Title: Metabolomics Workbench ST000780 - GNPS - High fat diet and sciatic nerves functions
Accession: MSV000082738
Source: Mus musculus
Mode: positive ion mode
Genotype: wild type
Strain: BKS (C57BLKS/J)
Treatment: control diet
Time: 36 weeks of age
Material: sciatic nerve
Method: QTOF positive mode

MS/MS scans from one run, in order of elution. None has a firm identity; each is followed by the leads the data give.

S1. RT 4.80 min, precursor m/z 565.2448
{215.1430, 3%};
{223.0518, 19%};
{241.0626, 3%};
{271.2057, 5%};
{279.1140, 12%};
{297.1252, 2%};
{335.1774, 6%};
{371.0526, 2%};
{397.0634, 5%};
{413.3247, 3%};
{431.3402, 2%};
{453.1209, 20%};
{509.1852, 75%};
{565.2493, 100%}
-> Tentative composition C29H43O7P2+.
Fragment ions: 223.0518 C11H12O3P+ | 271.2057 C19H27O+ | 397.0634 C17H19O7P2+ | 453.1209 C21H27O7P2+ | 509.1852 C25H35O7P2+ loss of C4H8 | 565.2493 precursor

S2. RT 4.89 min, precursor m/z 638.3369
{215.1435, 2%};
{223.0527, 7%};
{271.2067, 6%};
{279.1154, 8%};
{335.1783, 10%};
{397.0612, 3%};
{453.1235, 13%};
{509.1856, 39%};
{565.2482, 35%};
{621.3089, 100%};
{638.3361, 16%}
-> Tentative composition C33H54NO7P2+.
Fragment ions: 223.0527 C11H12O3P+ | 271.2067 C19H27O+ | 453.1235 C21H27O7P2+ | 509.1856 C25H35O7P2+ | 565.2482 C29H43O7P2+ loss of C4H11N | 621.3089 C33H51O7P2+ loss of NH3 | 638.3361 precursor
Structure candidates for C33H50O7P2 [M+NH4]+, most likely first: CC(C)(C)c1ccc(OP2OCC3(CO2)COP(=O)(Oc2ccc(C(C)(C)C)cc2C(C)(C)C)OC3)c(C(C)(C)C)c1: 0.39 | something else: 0.61

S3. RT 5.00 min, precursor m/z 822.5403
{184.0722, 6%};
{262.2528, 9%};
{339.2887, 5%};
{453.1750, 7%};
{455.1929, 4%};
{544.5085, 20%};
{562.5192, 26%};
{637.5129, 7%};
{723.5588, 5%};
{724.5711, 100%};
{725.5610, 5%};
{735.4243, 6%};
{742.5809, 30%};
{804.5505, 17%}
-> Tentative composition C42H80NO12S+.

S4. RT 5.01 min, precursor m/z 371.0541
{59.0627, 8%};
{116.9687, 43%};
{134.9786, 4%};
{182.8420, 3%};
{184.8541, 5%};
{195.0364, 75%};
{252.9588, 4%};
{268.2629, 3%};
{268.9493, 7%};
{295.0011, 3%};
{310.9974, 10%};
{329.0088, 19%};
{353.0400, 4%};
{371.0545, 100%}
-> Reads as metal adduct ion.

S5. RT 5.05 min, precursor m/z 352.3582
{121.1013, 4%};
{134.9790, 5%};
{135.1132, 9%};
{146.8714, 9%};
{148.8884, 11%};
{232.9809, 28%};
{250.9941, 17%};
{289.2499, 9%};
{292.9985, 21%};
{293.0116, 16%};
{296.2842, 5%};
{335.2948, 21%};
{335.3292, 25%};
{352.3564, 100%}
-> Tentative composition C23H46NO+.

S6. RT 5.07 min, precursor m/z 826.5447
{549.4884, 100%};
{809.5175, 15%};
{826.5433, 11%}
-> C41H81NO13P+; most likely C41H77O13P as [M+NH4]+. No structure assigned. This scan alone may not settle the call.
Fragment ions: 549.4884 C35H65O4+ | 809.5175 C41H78O13P+ loss of NH3 | 826.5433 precursor

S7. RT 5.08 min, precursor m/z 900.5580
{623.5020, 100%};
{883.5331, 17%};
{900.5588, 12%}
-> C47H83NO13P+; most likely C47H79O13P as [M+NH4]+. No structure assigned.
Fragment ions: 883.5331 C47H80O13P+ loss of NH3 | 900.5588 precursor

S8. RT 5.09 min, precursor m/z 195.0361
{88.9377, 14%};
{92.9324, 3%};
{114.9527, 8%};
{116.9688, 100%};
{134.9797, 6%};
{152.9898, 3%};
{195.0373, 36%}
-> Reads as inorganic or metal-containing ion.
